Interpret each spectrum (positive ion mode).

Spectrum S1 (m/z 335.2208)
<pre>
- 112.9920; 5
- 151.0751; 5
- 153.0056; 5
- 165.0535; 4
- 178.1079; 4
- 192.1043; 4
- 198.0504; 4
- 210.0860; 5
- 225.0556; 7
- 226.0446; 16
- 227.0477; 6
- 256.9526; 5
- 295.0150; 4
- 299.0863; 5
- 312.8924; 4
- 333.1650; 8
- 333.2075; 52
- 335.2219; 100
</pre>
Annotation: Ion formula probably C18H32NaO4+. This ion alone may not settle the call. Observed at 4.9 min.

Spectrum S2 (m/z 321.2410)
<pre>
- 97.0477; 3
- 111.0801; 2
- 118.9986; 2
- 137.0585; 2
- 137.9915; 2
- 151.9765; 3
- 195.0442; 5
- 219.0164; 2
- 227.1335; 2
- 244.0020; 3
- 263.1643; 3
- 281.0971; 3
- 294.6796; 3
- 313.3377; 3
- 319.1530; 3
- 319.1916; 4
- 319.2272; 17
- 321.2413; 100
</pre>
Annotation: Ion formula C18H34NaO3+; adduct and structure open. This ion alone may not settle the call. Observed at 5.0 min.

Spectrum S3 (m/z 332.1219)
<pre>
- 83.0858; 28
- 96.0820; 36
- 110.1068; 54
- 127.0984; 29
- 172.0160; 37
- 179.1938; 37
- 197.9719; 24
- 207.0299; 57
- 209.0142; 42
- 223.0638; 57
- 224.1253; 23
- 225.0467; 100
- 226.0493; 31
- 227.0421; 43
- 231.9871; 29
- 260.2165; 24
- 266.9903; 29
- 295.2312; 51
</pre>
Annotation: Low-mass fragments fit 83.0858 C6H11+. Observed at 5.0 min.

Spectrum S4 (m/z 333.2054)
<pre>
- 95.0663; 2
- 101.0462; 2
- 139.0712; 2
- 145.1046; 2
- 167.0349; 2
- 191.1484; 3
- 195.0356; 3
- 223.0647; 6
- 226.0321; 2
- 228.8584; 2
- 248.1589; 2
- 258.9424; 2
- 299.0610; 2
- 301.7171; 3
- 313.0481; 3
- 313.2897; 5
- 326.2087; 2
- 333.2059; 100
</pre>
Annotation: Ion formula C18H30NaO4+; adduct and structure open. This ion alone may not settle the call. Observed at 4.9 min.

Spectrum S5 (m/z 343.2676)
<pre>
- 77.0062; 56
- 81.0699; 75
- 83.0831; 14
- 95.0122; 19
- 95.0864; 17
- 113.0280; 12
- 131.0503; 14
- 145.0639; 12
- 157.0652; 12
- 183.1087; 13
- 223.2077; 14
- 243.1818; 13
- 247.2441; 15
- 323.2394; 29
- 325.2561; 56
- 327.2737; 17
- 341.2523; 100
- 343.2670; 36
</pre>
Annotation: Ion formula probably C20H39O2S+. Observed at 5.0 min.

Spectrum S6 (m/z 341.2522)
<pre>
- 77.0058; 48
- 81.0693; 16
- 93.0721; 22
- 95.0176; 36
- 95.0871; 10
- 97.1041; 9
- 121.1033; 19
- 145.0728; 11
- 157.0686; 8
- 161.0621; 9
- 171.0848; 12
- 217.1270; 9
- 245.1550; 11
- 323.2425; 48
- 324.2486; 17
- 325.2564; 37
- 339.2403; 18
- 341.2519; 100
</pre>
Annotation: Ion formula probably C20H37O2S+. Observed at 5.1 min.

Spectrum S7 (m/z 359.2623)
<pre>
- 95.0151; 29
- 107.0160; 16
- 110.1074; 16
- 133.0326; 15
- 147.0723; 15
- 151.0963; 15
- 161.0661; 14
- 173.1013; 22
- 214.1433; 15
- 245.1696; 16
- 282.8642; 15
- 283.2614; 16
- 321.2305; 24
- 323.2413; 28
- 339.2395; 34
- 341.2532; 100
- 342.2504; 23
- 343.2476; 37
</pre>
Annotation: Losses from the precursor: 2 H2O to 323.2413. Observed at 5.0 min.

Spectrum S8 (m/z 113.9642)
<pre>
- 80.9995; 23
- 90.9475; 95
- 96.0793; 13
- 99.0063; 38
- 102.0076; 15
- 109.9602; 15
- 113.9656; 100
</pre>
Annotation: Likely inorganic or metal-containing ion. Confidence 0.80. Observed at 5.1 min.

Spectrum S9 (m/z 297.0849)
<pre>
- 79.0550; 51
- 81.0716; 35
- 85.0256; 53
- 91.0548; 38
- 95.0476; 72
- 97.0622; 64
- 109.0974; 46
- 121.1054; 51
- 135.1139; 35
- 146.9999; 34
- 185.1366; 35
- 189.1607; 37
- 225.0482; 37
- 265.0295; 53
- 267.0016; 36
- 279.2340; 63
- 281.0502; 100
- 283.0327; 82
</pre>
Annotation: Low-mass fragments fit 91.0548 C7H7+, 79.0550 C6H7+. Commonly read as 91.0548 (benzyl or tropylium), though other structures fit. Observed at 4.9 min.

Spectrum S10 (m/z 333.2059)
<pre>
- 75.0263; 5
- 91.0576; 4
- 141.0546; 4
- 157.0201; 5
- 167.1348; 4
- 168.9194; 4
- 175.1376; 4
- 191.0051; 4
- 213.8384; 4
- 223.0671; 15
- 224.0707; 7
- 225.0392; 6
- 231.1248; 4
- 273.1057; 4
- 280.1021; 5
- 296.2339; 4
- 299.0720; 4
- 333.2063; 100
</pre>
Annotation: Ion formula probably C18H30NaO4+. This ion alone may not settle the call. Observed at 4.9 min.

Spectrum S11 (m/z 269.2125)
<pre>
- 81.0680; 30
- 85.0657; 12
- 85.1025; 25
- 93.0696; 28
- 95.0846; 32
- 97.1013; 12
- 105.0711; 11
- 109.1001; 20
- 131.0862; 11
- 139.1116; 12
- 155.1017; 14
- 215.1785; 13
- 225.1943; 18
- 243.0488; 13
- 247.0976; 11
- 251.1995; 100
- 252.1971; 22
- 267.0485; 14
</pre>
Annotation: Ion formula probably C16H29O3+. Observed at 4.9 min.

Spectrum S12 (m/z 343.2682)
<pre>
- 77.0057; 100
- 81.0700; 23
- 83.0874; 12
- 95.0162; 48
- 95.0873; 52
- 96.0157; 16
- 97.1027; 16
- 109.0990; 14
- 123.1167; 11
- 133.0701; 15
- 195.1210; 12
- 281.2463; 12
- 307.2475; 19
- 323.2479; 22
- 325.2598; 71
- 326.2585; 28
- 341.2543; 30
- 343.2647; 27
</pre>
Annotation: Losses from the precursor: 2 H2O to 307.2475. Low-mass fragments fit 123.1167 C9H15+, 81.0700 C6H9+. Observed at 4.9 min.

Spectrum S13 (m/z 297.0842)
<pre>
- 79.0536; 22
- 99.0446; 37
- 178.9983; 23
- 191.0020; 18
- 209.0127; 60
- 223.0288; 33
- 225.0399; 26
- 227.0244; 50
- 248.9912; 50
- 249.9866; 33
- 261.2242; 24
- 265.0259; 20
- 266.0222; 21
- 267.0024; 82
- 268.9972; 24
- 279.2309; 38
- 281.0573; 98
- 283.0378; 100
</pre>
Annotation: Low-mass fragments fit 99.0446 C5H7O2+, 79.0536 C6H7+. Observed at 5.0 min.

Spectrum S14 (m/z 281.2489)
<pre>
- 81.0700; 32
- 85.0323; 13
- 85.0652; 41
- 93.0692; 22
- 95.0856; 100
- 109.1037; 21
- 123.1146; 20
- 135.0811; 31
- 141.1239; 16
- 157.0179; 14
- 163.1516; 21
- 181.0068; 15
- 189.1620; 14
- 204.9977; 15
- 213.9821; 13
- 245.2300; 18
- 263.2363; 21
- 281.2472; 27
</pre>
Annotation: Ion formula C18H33O2+; adduct and structure open. Observed at 4.9 min.

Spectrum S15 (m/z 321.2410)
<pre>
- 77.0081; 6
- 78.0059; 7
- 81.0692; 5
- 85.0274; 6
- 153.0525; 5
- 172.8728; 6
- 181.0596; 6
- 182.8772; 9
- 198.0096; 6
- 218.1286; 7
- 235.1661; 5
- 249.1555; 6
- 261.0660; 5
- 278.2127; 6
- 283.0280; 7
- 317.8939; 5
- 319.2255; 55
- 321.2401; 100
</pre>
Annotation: Ion formula probably C18H34NaO3+. This ion alone may not settle the call. Observed at 5.1 min.

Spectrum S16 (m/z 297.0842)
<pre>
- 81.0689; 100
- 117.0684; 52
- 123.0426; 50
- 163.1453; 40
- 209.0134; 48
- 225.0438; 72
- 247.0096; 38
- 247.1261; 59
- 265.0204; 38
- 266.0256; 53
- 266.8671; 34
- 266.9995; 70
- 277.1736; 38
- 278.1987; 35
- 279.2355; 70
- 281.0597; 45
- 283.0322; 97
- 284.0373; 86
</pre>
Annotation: Unknown. Observed at 5.0 min.

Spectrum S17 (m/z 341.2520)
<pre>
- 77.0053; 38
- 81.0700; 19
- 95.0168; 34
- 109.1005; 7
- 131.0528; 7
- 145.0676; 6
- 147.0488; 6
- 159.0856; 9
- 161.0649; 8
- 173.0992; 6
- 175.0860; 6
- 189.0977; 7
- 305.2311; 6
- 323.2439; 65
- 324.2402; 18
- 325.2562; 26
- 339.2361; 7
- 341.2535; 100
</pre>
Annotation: Low-mass fragments fit 81.0700 C6H9+. Observed at 5.0 min.

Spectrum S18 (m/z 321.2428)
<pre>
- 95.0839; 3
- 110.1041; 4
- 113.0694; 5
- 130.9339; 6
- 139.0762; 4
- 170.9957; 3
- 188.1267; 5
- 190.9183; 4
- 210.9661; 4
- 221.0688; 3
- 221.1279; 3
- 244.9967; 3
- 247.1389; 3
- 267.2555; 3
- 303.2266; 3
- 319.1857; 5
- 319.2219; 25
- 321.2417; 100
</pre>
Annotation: Ion formula probably C18H34NaO3+. This ion alone may not settle the call. Observed at 4.9 min.

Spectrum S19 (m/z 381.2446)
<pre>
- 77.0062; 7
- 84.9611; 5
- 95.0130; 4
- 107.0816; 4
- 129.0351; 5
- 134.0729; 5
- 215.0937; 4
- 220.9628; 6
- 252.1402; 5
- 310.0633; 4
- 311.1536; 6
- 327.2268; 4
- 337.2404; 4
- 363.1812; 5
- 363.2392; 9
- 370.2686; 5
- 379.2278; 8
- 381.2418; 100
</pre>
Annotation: Low-mass fragments fit 107.0816 C3H11N2O2+, 95.0130 C5H3O2+. Observed at 4.9 min.

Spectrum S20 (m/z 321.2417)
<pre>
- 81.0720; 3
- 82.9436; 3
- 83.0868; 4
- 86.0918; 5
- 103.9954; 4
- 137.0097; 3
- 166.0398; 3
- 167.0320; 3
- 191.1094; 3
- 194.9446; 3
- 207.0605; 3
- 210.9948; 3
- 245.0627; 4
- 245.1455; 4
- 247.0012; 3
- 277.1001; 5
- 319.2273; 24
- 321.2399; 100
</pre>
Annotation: Ion formula probably C18H34NaO3+. This ion alone may not settle the call. Observed at 4.9 min.

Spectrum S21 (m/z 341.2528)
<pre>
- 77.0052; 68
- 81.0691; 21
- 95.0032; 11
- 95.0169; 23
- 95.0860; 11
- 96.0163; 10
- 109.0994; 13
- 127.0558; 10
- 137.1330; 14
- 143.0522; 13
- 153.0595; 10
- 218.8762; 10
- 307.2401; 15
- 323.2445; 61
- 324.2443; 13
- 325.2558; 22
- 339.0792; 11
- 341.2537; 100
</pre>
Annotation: Low-mass fragments fit 137.1330 C10H17+, 95.0860 C7H11+. Observed at 5.0 min.

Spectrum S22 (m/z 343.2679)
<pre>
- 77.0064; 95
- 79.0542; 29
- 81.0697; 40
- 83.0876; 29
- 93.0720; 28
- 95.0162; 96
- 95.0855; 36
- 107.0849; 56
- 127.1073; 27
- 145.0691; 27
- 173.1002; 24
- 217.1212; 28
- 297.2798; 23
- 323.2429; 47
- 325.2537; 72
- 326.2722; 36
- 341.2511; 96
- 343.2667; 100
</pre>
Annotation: Ranked ion formulas (unconfirmed): C20H39O2S+ (score 0.54, explains 61%). Top candidate: [M+H]+ of C20H38O2S. Assuming C20H39O2S+: assigned ions: 297.2798 C19H37O2+, 173.1002 C9H17OS+, 145.0691 C7H13OS+, 107.0849 C8H11+, 95.0855 C7H11+, 95.0162 C2H7O2S+, 81.0697 C6H9+, 79.0542 C6H7+, 77.0064 C2H5OS+. Observed at 5.0 min.

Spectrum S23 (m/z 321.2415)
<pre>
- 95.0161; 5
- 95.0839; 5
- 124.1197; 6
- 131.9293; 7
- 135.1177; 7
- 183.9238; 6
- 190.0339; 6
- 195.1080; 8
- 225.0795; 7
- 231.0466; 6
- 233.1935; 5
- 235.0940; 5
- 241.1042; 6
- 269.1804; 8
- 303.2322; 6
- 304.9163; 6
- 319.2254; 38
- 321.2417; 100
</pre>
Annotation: Ion formula C18H34NaO3+; adduct and structure open. This ion alone may not settle the call. Observed at 4.9 min.

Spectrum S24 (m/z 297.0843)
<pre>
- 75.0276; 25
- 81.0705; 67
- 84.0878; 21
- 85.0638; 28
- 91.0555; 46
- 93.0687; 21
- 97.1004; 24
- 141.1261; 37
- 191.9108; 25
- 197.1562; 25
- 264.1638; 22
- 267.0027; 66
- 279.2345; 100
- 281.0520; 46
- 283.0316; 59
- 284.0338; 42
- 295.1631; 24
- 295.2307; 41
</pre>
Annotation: Low-mass fragments fit 81.0705 C6H9+. Observed at 4.9 min.

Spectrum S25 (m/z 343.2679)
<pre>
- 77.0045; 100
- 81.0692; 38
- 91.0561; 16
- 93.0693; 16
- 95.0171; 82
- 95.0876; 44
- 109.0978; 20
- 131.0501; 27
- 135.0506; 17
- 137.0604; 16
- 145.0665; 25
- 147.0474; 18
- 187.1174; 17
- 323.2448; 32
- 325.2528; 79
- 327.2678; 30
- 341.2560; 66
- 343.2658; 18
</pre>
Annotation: Low-mass fragments fit 93.0693 C7H9+, 81.0692 C6H9+. Observed at 5.0 min.

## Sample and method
Instrument: maXis
Study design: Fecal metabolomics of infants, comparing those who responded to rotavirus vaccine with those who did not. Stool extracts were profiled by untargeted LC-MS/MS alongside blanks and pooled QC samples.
Run type: blank
Project: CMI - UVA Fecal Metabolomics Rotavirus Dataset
